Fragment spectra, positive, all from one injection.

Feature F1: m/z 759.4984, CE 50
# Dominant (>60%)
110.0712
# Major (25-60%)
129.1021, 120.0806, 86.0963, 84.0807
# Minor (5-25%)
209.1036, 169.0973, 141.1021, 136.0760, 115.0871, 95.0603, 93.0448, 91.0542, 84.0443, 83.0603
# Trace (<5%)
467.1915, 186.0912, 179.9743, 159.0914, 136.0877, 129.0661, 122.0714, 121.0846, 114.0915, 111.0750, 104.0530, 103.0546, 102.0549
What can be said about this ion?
Small ions: 169.0973 C8H13N2O2+, 141.1021 C7H13N2O+, 136.0760 C8H10NO+, 129.1021 C6H13N2O+, 120.0806 C8H10N+, 110.0712 C5H8N3+, 95.0603 C5H7N2+, 93.0448 C5H5N2+, 91.0542 C7H7+, 86.0963 C5H12N+, 84.0807 C5H10N+, 84.0443 C4H6NO+, 83.0603 C4H7N2+. Possible markers: 120.0806 (phenylalanine immonium), 110.0712 (histidine immonium), 86.0963 (leucine or isoleucine immonium). Formula: undetermined. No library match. The spectrum may be mixed. Elutes at 16.8 min.

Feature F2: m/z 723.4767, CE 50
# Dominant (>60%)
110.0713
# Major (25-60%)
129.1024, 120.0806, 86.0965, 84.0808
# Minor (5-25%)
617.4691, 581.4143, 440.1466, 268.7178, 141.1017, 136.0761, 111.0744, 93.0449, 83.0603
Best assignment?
Small ions: 141.1017 C7H13N2O+, 129.1024 C6H13N2O+, 120.0806 C8H10N+, 110.0713 C5H8N3+, 93.0449 C5H5N2+, 86.0965 C5H12N+, 84.0808 C5H10N+, 83.0603 C4H7N2+. Possible markers: 120.0806 (phenylalanine immonium), 110.0713 (histidine immonium), 86.0965 (leucine or isoleucine immonium). Formula: undetermined. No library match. Elutes at 16.8 min.

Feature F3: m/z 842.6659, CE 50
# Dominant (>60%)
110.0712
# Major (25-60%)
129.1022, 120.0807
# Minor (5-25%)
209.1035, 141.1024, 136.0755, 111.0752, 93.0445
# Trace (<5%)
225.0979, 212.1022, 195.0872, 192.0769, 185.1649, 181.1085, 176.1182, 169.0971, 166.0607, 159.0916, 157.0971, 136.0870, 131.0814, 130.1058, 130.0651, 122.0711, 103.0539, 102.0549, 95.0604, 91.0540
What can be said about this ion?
Small ions: 141.1024 C7H13N2O+, 136.0755 C8H10NO+, 129.1022 C6H13N2O+, 120.0807 C8H10N+, 110.0712 C5H8N3+, 93.0445 C5H5N2+. Possible markers: 120.0807 (phenylalanine immonium), 110.0712 (histidine immonium). Formula: undetermined. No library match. The spectrum may be mixed. Elutes at 16.8 min.

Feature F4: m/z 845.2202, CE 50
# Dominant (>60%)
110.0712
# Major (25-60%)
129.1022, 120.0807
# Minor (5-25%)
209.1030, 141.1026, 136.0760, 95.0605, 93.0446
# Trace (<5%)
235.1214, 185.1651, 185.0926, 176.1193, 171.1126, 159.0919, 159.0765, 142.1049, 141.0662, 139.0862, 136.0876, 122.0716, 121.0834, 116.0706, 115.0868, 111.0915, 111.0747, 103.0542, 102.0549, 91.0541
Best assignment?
Small ions: 136.0760 C8H10NO+, 129.1022 C6H13N2O+, 120.0807 C8H10N+, 110.0712 C5H8N3+, 95.0605 C5H7N2+, 93.0446 C5H5N2+. Possible markers: 120.0807 (phenylalanine immonium), 110.0712 (histidine immonium). Formula: undetermined. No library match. The spectrum may be mixed. Elutes at 16.8 min.

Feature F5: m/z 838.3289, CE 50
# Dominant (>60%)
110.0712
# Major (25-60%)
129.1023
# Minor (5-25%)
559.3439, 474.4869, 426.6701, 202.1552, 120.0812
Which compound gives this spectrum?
Small ions: 129.1023 C6H13N2O+, 110.0712 C5H8N3+. Possible markers: 110.0712 (histidine immonium). Formula: undetermined. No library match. The spectrum may be mixed. Elutes at 16.8 min.

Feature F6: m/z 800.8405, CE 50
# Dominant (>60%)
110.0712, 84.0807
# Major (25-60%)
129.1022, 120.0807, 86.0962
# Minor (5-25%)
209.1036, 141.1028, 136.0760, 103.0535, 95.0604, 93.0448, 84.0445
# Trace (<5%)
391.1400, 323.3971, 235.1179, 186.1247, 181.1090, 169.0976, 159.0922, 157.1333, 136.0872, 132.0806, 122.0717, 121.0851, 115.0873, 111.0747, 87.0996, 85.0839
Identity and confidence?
Small ions: 136.0760 C8H10NO+, 129.1022 C6H13N2O+, 120.0807 C8H10N+, 110.0712 C5H8N3+, 95.0604 C5H7N2+, 93.0448 C5H5N2+, 86.0962 C5H12N+, 84.0807 C5H10N+, 84.0445 C4H6NO+. Possible markers: 120.0807 (phenylalanine immonium), 110.0712 (histidine immonium), 86.0962 (leucine or isoleucine immonium). Formula: undetermined. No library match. Elutes at 16.8 min.

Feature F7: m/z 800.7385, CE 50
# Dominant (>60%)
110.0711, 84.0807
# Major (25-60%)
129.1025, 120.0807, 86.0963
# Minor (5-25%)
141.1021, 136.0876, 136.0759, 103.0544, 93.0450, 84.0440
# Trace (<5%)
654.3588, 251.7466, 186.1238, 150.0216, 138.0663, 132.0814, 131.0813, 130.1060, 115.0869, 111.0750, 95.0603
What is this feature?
Small ions: 141.1021 C7H13N2O+, 136.0759 C8H10NO+, 129.1025 C6H13N2O+, 120.0807 C8H10N+, 110.0711 C5H8N3+, 103.0544 C8H7+, 93.0450 C5H5N2+, 86.0963 C5H12N+, 84.0807 C5H10N+, 84.0440 C4H6NO+. Possible markers: 120.0807 (phenylalanine immonium), 110.0711 (histidine immonium), 86.0963 (leucine or isoleucine immonium). Formula: undetermined. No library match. The spectrum may be mixed. Elutes at 16.8 min.

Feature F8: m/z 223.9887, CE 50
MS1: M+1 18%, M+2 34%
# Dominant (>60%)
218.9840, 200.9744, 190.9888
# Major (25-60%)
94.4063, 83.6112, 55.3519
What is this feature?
Reads as inorganic or metal-containing ion. This scan alone may not settle the call. Elutes at 16.8 min.

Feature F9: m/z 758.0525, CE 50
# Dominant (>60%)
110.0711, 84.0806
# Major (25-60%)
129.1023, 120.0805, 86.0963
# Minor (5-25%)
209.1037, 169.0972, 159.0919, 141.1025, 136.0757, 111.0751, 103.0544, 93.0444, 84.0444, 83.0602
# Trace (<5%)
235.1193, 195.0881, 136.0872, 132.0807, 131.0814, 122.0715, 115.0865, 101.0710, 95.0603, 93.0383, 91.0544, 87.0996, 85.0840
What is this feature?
Small ions: 169.0972 C8H13N2O2+, 159.0919 C10H11N2+, 141.1025 C7H13N2O+, 136.0757 C8H10NO+, 129.1023 C6H13N2O+, 120.0805 C8H10N+, 110.0711 C5H8N3+, 103.0544 C8H7+, 93.0444 C5H5N2+, 86.0963 C5H12N+, 84.0806 C5H10N+, 84.0444 C4H6NO+, 83.0602 C4H7N2+. Possible markers: 120.0805 (phenylalanine immonium), 110.0711 (histidine immonium), 86.0963 (leucine or isoleucine immonium). Formula: undetermined. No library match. The spectrum may be mixed. Elutes at 16.8 min.

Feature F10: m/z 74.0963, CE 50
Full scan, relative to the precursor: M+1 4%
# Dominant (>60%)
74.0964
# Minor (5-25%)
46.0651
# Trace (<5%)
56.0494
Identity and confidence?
The ion is C4H12N+. Likely class: Organonitrogen compounds. Elutes at 16.8 min.
Peak formulas, by exact mass: 46.0651 C2H8N+ (C2H4 lost) | 74.0964 C4H12N+ (precursor)

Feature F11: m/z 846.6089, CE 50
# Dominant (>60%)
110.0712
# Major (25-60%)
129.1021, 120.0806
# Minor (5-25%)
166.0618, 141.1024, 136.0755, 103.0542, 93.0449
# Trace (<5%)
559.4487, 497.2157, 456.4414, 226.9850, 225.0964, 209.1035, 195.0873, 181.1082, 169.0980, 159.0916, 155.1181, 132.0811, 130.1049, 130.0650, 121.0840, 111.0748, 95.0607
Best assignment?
Small ions: 141.1024 C7H13N2O+, 136.0755 C8H10NO+, 129.1021 C6H13N2O+, 120.0806 C8H10N+, 110.0712 C5H8N3+, 103.0542 C8H7+, 93.0449 C5H5N2+. Possible markers: 120.0806 (phenylalanine immonium), 110.0712 (histidine immonium). Formula: undetermined. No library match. Elutes at 16.8 min.

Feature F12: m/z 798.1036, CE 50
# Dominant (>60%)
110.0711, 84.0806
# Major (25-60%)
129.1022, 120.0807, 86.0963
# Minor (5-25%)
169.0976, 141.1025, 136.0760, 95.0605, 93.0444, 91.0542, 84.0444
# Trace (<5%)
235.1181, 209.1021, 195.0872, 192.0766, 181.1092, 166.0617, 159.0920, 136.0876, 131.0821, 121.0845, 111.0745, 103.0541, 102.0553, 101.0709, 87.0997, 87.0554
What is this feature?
Small ions: 141.1025 C7H13N2O+, 136.0760 C8H10NO+, 129.1022 C6H13N2O+, 120.0807 C8H10N+, 110.0711 C5H8N3+, 95.0605 C5H7N2+, 93.0444 C5H5N2+, 91.0542 C7H7+, 86.0963 C5H12N+, 84.0806 C5H10N+, 84.0444 C4H6NO+. Possible markers: 120.0807 (phenylalanine immonium), 110.0711 (histidine immonium), 86.0963 (leucine or isoleucine immonium). Formula: undetermined. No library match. The spectrum may be mixed. Elutes at 16.8 min.

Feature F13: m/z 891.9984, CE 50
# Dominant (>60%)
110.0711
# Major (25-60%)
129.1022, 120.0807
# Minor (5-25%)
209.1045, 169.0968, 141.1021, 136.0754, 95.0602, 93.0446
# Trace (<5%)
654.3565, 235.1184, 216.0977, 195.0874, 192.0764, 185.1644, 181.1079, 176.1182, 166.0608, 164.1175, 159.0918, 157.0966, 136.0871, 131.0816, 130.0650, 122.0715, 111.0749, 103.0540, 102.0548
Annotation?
Small ions: 169.0968 C8H13N2O2+, 141.1021 C7H13N2O+, 136.0754 C8H10NO+, 129.1022 C6H13N2O+, 120.0807 C8H10N+, 110.0711 C5H8N3+, 95.0602 C5H7N2+, 93.0446 C5H5N2+. Possible markers: 120.0807 (phenylalanine immonium), 110.0711 (histidine immonium). Formula: undetermined. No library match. The spectrum may be mixed. Elutes at 16.8 min.

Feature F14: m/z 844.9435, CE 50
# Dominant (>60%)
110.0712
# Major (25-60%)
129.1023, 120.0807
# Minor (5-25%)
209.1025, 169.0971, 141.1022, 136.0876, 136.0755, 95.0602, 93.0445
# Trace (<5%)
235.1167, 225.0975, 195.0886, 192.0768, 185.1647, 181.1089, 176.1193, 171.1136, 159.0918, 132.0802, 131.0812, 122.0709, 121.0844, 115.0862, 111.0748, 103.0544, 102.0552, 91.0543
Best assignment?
Small ions: 169.0971 C8H13N2O2+, 141.1022 C7H13N2O+, 136.0755 C8H10NO+, 129.1023 C6H13N2O+, 120.0807 C8H10N+, 110.0712 C5H8N3+, 95.0602 C5H7N2+, 93.0445 C5H5N2+. Possible markers: 120.0807 (phenylalanine immonium), 110.0712 (histidine immonium). Formula: undetermined. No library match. The spectrum may be mixed. Elutes at 16.8 min.

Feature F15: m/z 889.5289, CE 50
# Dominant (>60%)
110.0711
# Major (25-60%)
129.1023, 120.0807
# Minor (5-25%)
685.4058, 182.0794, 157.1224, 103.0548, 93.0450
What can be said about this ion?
Small ions: 157.1224 C9H17O2+, 129.1023 C6H13N2O+, 120.0807 C8H10N+, 110.0711 C5H8N3+, 93.0450 C5H5N2+. Possible markers: 120.0807 (phenylalanine immonium), 110.0711 (histidine immonium). Formula: undetermined. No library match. The spectrum may be mixed. Elutes at 16.8 min.

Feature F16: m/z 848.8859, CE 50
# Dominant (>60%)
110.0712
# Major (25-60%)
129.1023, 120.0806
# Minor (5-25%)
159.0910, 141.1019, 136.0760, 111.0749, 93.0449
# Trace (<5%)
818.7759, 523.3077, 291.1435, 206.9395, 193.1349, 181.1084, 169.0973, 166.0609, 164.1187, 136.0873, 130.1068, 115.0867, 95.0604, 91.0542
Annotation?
Small ions: 141.1019 C7H13N2O+, 136.0760 C8H10NO+, 129.1023 C6H13N2O+, 120.0806 C8H10N+, 110.0712 C5H8N3+, 93.0449 C5H5N2+. Possible markers: 120.0806 (phenylalanine immonium), 110.0712 (histidine immonium). Formula: undetermined. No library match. The spectrum may be mixed. Elutes at 16.8 min.

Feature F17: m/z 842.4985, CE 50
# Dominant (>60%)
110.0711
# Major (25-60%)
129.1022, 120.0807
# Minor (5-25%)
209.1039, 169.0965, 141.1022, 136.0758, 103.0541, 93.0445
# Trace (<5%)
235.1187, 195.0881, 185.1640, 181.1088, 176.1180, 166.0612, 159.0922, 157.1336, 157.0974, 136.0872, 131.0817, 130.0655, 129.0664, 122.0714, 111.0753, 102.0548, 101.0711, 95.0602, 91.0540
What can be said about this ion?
Small ions: 169.0965 C8H13N2O2+, 141.1022 C7H13N2O+, 136.0758 C8H10NO+, 129.1022 C6H13N2O+, 120.0807 C8H10N+, 110.0711 C5H8N3+, 103.0541 C8H7+, 93.0445 C5H5N2+. Possible markers: 120.0807 (phenylalanine immonium), 110.0711 (histidine immonium). Formula: undetermined. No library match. The spectrum may be mixed. Elutes at 16.8 min.

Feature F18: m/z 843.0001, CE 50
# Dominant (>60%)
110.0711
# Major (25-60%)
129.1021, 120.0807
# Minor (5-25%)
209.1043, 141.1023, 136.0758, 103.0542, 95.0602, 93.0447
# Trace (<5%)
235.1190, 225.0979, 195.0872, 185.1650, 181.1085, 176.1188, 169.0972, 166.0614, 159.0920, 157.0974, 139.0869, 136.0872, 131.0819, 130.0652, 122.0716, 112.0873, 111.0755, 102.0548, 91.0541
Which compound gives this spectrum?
Small ions: 141.1023 C7H13N2O+, 136.0758 C8H10NO+, 129.1021 C6H13N2O+, 120.0807 C8H10N+, 110.0711 C5H8N3+, 103.0542 C8H7+, 95.0602 C5H7N2+, 93.0447 C5H5N2+. Possible markers: 120.0807 (phenylalanine immonium), 110.0711 (histidine immonium). Formula: undetermined. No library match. The spectrum may be mixed. Elutes at 16.8 min.

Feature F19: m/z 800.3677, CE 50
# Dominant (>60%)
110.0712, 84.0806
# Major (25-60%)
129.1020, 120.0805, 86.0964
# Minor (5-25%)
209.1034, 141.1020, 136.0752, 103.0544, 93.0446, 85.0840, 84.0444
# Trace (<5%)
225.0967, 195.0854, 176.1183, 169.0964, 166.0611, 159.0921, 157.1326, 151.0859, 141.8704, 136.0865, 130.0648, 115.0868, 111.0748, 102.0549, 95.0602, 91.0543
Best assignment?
Small ions: 141.1020 C7H13N2O+, 136.0752 C8H10NO+, 129.1020 C6H13N2O+, 120.0805 C8H10N+, 110.0712 C5H8N3+, 103.0544 C8H7+, 93.0446 C5H5N2+, 86.0964 C5H12N+, 84.0806 C5H10N+, 84.0444 C4H6NO+. Possible markers: 120.0805 (phenylalanine immonium), 110.0712 (histidine immonium), 86.0964 (leucine or isoleucine immonium). Formula: undetermined. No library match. The spectrum may be mixed. Elutes at 16.8 min.

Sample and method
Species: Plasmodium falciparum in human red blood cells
MS platform: Thermo Orbitrap Exploris 240
Health: infected
Time: 8 h
Strain: PfD7-GFP
Material: red blood cells
Treatment: vehicle (DMSO)
This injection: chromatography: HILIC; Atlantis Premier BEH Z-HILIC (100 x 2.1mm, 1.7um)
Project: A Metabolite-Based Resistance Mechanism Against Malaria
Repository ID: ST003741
